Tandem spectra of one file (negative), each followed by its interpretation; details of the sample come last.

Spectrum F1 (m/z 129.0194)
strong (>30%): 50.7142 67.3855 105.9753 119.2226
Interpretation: Ion formula C5H5O4-; adduct and structure open. A better scan would help confirm this. Some main peaks are unassigned, so the spectrum may be mixed. Observed at 15.0 min. CE 35.

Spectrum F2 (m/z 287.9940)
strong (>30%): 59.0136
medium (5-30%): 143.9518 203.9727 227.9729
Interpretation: Small ions: 59.0136 C2H3O2-. Ranked ion formulas (unconfirmed): C8H6N3O7S- (100% of fragment height); C8H8N3O5P2- (100% of fragment height). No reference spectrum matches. Observed at 14.9 min. CE 35.

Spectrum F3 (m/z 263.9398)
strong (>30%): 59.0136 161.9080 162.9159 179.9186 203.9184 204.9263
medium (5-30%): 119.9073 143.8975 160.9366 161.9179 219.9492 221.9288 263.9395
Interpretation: Reads as inorganic or metal-containing ion. The spectrum may be mixed. Observed at 15.0 min. CE 35.

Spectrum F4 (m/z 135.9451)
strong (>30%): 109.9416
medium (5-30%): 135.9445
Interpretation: Reads as inorganic or metal-containing ion. A better scan would help confirm this. Observed at 14.9 min. CE 35.

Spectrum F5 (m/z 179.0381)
strong (>30%): 59.0135 [C2H3O2-]
medium (5-30%): 135.0447
weak (<5%): 91.0550
Interpretation: Tentative composition C6H11O4S-. Observed at 15.0 min. CE 35.

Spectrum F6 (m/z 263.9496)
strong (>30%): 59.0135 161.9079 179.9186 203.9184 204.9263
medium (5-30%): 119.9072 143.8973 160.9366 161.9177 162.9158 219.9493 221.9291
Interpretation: Reads as inorganic or metal-containing ion. The spectrum may be mixed. Observed at 15.0 min. CE 35.

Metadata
Organism or sample type: Homo sapiens
Instrument: Thermo Orbitrap Fusion Lumos Tribrid
Study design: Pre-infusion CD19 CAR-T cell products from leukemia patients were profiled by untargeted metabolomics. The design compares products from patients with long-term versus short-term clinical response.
Method: HILIC negative mode
Material: pre-infusion CD19 CAR-T cells
Clinical group: leukemia
Sample: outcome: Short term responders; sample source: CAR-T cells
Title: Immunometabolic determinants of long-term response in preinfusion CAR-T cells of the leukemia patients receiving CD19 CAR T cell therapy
